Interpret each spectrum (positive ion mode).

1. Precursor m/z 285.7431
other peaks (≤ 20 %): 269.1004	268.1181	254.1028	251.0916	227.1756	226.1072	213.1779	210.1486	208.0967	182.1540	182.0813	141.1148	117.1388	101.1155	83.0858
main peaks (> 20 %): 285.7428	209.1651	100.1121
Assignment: Fragments with one fitting formula: 83.0858 C6H11+. No confident formula. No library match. RT 209 s.

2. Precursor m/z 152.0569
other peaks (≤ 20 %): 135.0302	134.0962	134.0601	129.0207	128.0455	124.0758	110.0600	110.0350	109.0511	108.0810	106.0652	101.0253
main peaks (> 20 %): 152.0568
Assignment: Ion formula C5H6N5O+; adduct and structure open. RT 54 s.

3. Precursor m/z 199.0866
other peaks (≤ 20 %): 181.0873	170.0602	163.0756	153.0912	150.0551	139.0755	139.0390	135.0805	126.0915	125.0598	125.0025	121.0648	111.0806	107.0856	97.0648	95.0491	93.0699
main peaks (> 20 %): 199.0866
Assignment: Ion C12H11N2O+, likely [M+H]+ of C12H10N2O; structure open. RT 188 s.

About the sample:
Source given for the study: environmental samples
Mass spectrometer: Q Exactive
Study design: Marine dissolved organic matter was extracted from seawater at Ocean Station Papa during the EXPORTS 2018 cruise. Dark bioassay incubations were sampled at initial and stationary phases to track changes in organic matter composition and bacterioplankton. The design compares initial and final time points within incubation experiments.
Setting: dark incubation experiment
Material: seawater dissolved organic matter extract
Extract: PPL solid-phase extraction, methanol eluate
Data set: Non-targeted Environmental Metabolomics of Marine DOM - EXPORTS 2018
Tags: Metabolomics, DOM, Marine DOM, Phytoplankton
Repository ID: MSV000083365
